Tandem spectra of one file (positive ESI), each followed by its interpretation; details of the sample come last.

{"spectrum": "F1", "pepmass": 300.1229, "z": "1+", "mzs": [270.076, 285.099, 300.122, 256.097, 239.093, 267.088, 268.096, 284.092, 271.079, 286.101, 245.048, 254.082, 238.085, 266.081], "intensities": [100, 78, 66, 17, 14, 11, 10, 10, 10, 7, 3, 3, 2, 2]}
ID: No formula scored well. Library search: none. RT = 3.4 min

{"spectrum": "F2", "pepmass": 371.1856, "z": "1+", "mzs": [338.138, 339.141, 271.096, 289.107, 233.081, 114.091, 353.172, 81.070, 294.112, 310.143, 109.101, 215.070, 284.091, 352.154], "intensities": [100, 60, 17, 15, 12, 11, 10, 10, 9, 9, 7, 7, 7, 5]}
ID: Small ions: 114.091 C6H12NO+, 109.101 C8H13+, 81.070 C6H9+. No formula scored well. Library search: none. RT = 3.4 min

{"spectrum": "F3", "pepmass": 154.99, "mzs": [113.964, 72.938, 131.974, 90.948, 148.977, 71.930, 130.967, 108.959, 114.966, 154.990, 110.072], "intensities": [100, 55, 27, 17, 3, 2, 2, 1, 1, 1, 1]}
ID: Likely inorganic or metal-containing ion. Estimated probability 0.80. RT = 3.4 min

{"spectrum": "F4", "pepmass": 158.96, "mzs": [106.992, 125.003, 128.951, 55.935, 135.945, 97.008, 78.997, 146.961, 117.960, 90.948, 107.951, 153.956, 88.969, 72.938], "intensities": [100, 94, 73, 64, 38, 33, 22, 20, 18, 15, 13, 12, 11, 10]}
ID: Likely inorganic or metal-containing ion. Estimated probability 0.80. RT = 3.4 min

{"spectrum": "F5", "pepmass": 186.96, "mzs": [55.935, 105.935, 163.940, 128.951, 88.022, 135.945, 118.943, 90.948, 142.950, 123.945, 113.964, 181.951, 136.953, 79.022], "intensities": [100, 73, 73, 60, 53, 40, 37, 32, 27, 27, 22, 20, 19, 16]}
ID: Likely inorganic or metal-containing ion. Estimated probability 0.80. RT = 3.4 min

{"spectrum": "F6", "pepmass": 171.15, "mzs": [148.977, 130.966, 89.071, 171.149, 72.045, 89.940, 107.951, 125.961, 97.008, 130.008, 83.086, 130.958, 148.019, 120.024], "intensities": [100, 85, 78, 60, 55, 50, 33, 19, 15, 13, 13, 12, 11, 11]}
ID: Small ions: 89.071 C3H9N2O+, 83.086 C6H11+, 72.045 C3H6NO+. No formula scored well. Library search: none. RT = 3.4 min

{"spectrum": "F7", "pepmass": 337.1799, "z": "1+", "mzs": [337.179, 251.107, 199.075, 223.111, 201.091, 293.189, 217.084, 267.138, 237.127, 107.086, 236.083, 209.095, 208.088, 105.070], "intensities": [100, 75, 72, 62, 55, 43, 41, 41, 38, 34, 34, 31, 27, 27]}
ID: Small ions: 107.086 C8H11+, 105.070 C8H9+. No formula scored well. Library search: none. RT = 3.4 min

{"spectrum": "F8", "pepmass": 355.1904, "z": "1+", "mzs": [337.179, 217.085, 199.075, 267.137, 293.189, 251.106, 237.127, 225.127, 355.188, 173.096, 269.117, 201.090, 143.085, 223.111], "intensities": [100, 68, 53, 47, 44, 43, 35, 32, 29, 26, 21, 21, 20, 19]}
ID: Small ions: 143.085 C11H11+. No formula scored well. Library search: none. RT = 3.4 min

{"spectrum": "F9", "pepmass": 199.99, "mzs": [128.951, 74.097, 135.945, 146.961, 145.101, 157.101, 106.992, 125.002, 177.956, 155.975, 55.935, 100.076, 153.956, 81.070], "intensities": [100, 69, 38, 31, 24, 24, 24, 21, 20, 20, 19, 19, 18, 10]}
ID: Probably not a sample metabolite as such: iron adduct ion, FeC4H13O3Cl+. Estimated probability 0.94. RT = 3.4 min

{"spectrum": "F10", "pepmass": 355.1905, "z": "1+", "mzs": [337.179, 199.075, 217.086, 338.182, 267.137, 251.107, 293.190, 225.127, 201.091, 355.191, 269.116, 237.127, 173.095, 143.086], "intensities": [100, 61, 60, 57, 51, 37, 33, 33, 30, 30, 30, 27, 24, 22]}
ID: Small ions: 143.086 C11H11+. No formula scored well. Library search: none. RT = 3.4 min

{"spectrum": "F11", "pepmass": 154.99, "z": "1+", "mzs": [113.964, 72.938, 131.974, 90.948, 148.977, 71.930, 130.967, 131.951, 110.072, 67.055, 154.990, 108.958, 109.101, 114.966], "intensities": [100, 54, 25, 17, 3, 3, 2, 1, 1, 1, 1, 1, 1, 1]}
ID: Likely inorganic or metal-containing ion. Estimated probability 0.80. RT = 3.5 min

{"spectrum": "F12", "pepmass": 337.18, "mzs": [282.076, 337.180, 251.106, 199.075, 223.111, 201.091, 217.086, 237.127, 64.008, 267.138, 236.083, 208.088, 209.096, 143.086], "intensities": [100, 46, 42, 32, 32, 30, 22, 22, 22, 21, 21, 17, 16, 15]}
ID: Small ions: 143.086 C11H11+. No formula scored well. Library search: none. RT = 3.5 min

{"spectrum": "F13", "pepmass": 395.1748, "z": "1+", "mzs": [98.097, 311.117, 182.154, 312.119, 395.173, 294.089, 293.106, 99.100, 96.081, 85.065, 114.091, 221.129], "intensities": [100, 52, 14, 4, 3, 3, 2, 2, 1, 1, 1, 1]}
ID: Small ions: 98.097 C6H12N+. No formula scored well. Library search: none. RT = 3.5 min

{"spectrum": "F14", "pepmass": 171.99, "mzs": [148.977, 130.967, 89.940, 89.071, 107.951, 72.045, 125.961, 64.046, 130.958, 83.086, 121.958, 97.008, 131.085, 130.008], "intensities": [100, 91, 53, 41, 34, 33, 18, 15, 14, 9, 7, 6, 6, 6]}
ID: Likely inorganic or metal-containing ion. Estimated probability 0.80. RT = 3.5 min

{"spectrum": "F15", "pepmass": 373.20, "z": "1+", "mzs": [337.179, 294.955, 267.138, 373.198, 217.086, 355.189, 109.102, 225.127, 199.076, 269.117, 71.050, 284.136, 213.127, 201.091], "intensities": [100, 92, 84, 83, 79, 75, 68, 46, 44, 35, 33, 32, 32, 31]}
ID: Small ions: 109.102 C8H13+, 71.050 C4H7O+. No formula scored well. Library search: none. RT = 3.5 min

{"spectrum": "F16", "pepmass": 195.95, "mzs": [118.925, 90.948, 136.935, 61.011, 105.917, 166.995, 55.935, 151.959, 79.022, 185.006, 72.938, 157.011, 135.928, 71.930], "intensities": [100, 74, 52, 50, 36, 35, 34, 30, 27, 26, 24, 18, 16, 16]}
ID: Likely inorganic or metal-containing ion. Estimated probability 0.80. RT = 3.5 min

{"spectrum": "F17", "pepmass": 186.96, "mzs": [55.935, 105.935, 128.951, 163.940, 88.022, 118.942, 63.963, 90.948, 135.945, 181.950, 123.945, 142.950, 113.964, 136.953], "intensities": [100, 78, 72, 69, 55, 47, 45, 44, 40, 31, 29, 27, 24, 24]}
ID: Likely inorganic or metal-containing ion. Estimated probability 0.80. RT = 3.5 min

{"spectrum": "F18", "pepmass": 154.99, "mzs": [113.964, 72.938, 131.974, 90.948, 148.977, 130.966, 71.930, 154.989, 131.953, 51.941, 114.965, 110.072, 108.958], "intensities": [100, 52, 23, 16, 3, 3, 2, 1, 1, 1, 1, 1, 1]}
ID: Likely inorganic or metal-containing ion. Estimated probability 0.80. RT = 3.5 min

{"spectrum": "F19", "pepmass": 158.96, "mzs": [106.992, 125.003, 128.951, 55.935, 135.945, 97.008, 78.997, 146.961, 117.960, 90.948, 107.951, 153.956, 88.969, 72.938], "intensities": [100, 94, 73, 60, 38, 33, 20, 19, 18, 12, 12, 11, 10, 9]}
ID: Likely inorganic or metal-containing ion. Estimated probability 0.80. RT = 3.5 min

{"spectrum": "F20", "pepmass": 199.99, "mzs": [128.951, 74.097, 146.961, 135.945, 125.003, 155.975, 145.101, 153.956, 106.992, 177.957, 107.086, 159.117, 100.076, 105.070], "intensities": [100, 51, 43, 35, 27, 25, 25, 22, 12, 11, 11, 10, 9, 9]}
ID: Probably not a sample metabolite as such: iron adduct ion, FeC4H13O3Cl+. Estimated probability 0.94. RT = 3.5 min

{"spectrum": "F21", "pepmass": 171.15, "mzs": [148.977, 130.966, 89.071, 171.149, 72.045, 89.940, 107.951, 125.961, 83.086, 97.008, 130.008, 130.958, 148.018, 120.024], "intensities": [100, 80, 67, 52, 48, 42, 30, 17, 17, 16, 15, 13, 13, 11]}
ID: Small ions: 89.071 C3H9N2O+, 83.086 C6H11+, 72.045 C3H6NO+. No formula scored well. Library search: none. RT = 3.5 min

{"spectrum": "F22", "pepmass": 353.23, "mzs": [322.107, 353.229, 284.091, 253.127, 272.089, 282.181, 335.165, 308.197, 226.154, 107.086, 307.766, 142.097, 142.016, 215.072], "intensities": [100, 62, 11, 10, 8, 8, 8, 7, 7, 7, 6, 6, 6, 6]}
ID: Small ions: 107.086 C8H11+. No formula scored well. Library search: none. RT = 3.5 min

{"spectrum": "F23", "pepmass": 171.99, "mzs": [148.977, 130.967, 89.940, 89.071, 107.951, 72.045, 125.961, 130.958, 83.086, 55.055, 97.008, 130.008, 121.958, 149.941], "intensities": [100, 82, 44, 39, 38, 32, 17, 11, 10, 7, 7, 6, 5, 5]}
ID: Likely inorganic or metal-containing ion. Estimated probability 0.80. RT = 3.5 min

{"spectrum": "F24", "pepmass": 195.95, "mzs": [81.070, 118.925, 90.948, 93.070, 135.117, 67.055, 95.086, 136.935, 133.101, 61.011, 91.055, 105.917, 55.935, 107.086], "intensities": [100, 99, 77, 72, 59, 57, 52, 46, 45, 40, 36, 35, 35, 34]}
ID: Probably not a sample metabolite as such: iron adduct ion, FeC4H4N4S+. A better scan would help confirm this. Estimated probability 0.95. RT = 3.6 min

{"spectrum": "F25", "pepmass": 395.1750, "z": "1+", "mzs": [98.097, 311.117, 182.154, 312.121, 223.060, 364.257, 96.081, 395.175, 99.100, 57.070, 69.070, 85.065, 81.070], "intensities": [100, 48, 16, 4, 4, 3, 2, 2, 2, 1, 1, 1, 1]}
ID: Small ions: 98.097 C6H12N+. No formula scored well. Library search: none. RT = 3.6 min

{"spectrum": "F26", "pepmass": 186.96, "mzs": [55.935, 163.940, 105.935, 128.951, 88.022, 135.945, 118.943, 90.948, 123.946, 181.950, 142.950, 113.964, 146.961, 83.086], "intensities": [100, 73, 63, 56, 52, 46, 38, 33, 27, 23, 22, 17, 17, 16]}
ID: Likely inorganic or metal-containing ion. Estimated probability 0.80. RT = 3.6 min

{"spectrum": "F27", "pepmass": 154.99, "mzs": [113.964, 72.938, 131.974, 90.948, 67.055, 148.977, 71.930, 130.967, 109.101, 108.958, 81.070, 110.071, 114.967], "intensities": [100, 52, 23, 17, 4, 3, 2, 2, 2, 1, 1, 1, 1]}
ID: Likely inorganic or metal-containing ion. Estimated probability 0.80. RT = 3.6 min

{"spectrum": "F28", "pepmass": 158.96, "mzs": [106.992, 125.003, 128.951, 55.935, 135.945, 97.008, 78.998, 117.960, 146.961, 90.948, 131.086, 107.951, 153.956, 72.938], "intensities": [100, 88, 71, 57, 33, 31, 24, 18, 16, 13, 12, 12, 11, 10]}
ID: Likely inorganic or metal-containing ion. Estimated probability 0.80. RT = 3.6 min

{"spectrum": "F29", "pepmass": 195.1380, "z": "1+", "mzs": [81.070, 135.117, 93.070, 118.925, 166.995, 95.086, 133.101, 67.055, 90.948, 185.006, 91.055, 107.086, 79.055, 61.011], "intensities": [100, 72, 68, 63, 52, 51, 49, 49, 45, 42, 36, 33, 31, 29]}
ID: Small ions: 135.117 C10H15+, 133.101 C10H13+, 107.086 C8H11+, 95.086 C7H11+, 93.070 C7H9+, 91.055 C7H7+, 81.070 C6H9+, 79.055 C6H7+, 67.055 C5H7+. No formula scored well. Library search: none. RT = 3.6 min

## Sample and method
Species: Euphorbiaceae
Mass spectrometer: Q-Exactive Plus
Preparation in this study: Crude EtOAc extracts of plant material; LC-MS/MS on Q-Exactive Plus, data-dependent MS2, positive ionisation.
Method: Q-Exactive Plus, ddMS2, positive mode
Extract: ethyl acetate
Setting: New Caledonia
Material: plant crude extract
Title: New Caledonian Euphorbiaceae part2
